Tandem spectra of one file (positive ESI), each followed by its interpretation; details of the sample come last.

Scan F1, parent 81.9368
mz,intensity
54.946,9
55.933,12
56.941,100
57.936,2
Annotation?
Likely inorganic or metal-containing ion. It comes off at 251 s.

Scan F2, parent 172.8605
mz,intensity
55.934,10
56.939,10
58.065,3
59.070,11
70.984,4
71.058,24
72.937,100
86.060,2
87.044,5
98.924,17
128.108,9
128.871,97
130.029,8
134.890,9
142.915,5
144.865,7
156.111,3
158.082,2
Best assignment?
Likely inorganic or metal-containing ion. It comes off at 247 s.

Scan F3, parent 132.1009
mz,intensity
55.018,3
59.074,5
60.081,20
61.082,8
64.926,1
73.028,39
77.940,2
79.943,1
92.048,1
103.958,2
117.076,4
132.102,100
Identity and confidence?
Composition C6H14NO2+; not identified further. A better scan would help confirm this. It comes off at 242 s.
Possible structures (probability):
  2-formyloxyethyl(trimethyl)azanium, C[N+](C)(C)CCOC=O as [M]+ (17%)
  Beta-alanine betaine, C[N+](C)(C)CCC(=O)[O-] as [M+H]+ (4%)
  something else (79%)
Fragment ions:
  55.018 C3H3O+ (loss of C3H11NO)
  60.081 C3H10N+ (loss of C3H4O2)
  73.028 C3H5O2+ (loss of C3H9N)
  132.102 precursor

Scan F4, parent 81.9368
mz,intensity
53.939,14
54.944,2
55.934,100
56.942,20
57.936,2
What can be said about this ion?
Likely inorganic or metal-containing ion. It comes off at 249 s.

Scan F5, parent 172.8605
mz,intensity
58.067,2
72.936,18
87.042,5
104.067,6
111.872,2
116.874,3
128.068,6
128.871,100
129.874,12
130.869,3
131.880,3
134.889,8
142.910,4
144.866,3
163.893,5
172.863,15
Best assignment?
Likely inorganic or metal-containing ion. It comes off at 251 s.

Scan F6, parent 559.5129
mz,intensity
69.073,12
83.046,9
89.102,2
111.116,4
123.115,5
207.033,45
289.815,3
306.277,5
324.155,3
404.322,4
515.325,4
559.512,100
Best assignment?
Composition C34H68N2NaO2+; not identified further. This ion alone may not settle the call. It comes off at 235 s.

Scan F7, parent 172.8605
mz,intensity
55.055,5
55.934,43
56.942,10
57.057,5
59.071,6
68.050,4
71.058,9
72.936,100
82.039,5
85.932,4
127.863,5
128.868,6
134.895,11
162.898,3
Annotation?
Likely inorganic or metal-containing ion. It comes off at 251 s.

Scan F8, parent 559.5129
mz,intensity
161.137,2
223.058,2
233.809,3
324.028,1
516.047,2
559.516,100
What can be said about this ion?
Composition C34H68N2NaO2+; not identified further. This ion alone may not settle the call. It comes off at 235 s.

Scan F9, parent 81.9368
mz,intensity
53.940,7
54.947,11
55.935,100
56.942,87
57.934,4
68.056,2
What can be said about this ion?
Likely inorganic or metal-containing ion. It comes off at 245 s.

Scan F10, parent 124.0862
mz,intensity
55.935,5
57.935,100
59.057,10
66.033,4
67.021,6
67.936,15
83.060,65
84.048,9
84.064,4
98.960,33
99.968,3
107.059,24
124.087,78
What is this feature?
Tentative composition C6H10N3+. It comes off at 243 s.

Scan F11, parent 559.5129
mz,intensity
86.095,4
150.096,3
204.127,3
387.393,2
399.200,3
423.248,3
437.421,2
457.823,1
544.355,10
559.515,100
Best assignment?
Composition C34H68N2NaO2+; not identified further. This ion alone may not settle the call. It comes off at 238 s.

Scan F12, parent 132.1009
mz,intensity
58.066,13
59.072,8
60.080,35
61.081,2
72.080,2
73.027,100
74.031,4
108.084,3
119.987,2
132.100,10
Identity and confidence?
Ion C6H14NO2+, likely [M+H]+ of C6H13NO2; structure open. It comes off at 240 s.
Fragment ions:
  58.066 C3H8N+ (loss of C3H6O2)
  60.080 C3H10N+ (loss of C3H4O2)
  73.027 C3H5O2+ (loss of C3H9N)

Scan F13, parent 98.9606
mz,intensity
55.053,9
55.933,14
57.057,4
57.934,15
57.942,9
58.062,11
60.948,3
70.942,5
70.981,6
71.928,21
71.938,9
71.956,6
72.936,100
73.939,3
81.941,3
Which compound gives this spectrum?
Likely inorganic or metal-containing ion. It comes off at 244 s.

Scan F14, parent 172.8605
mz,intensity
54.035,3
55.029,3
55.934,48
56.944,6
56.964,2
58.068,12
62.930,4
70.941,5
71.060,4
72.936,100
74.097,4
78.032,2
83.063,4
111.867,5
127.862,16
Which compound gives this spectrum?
Likely inorganic or metal-containing ion. It comes off at 250 s.

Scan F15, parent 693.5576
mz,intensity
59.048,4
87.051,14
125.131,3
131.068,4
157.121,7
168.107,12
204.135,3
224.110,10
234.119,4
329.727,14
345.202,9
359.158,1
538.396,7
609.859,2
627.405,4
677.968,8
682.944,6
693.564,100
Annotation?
Fragments with one fitting formula: 125.131 C9H17+, 59.048 C3H7O+. It comes off at 238 s.

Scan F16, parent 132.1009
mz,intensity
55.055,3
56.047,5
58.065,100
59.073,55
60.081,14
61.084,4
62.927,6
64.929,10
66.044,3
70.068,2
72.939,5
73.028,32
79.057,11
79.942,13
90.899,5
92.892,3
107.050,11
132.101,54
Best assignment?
Ion C6H14NO2+, likely [M+H]+ of C6H13NO2; structure open. A better scan would help confirm this. It comes off at 245 s.
Fragment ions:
  58.065 C3H8N+ (loss of C3H6O2)
  60.081 C3H10N+ (loss of C3H4O2)
  73.028 C3H5O2+ (loss of C3H9N)
  132.101 precursor

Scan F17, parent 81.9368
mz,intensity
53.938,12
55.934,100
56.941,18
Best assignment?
Likely inorganic or metal-containing ion. It comes off at 247 s.

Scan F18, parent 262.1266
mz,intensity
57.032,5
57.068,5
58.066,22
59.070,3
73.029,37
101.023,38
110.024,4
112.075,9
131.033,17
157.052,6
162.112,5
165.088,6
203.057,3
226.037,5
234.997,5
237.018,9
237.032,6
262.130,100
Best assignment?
Tentative composition C11H20NO6+. A better scan would help confirm this. It comes off at 242 s.
Fragment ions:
  57.032 C3H5O+
  57.068 C4H9+
  58.066 C3H8N+
  73.029 C3H5O2+ (loss of C8H15NO4)
  101.023 C4H5O3+ (loss of C7H15NO3)
  110.024 C5H4NO2+ (loss of C6H16O4)
  112.075 C6H10NO+ (loss of C5H10O5)
  131.033 C5H7O4+ (loss of C6H13NO2)
  162.112 C7H16NO3+ (loss of C4H4O3)
  262.130 precursor

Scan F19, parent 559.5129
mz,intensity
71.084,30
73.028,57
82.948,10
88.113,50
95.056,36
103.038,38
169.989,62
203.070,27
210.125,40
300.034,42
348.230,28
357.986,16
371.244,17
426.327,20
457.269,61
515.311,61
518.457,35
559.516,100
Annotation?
Composition C34H68N2NaO2+; not identified further. This ion alone may not settle the call. It comes off at 238 s.

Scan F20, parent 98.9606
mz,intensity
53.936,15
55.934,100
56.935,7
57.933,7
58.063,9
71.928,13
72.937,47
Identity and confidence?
Likely inorganic or metal-containing ion. It comes off at 244 s.

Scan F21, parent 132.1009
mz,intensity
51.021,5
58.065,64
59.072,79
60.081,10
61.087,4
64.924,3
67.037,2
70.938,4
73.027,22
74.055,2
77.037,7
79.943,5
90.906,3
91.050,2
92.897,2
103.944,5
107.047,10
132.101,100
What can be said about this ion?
Ion C6H14NO2+, likely [M+H]+ of C6H13NO2; structure open. A better scan would help confirm this. It comes off at 251 s.
Fragment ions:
  58.065 C3H8N+ (loss of C3H6O2)
  60.081 C3H10N+ (loss of C3H4O2)
  73.027 C3H5O2+ (loss of C3H9N)
  132.101 precursor

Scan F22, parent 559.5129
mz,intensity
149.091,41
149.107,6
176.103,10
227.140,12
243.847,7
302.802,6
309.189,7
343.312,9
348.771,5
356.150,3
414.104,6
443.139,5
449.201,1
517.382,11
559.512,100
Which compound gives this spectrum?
Composition C34H68N2NaO2+; not identified further. This ion alone may not settle the call. It comes off at 238 s.

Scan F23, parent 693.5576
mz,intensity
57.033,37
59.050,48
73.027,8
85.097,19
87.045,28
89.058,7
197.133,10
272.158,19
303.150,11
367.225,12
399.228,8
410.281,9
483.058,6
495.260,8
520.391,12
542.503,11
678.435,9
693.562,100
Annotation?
Fragments with one fitting formula: 87.045 C4H7O2+, 73.027 C3H5O2+, 59.050 C3H7O+, 57.033 C3H5O+. It comes off at 238 s.

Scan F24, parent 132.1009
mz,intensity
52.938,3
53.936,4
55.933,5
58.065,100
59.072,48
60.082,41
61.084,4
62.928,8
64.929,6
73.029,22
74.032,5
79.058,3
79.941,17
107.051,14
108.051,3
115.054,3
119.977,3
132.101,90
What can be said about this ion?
Ion C6H14NO2+, likely [M+H]+ of C6H13NO2; structure open. A better scan would help confirm this. It comes off at 249 s.
Fragment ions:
  58.065 C3H8N+ (loss of C3H6O2)
  60.082 C3H10N+ (loss of C3H4O2)
  73.029 C3H5O2+ (loss of C3H9N)
  132.101 precursor

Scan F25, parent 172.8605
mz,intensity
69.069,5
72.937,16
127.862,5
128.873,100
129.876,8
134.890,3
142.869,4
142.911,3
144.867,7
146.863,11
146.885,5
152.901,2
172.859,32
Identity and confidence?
Likely inorganic or metal-containing ion. It comes off at 249 s.

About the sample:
Source: Antarctic bacteria
Acquired on: Agilent QTOF
Project: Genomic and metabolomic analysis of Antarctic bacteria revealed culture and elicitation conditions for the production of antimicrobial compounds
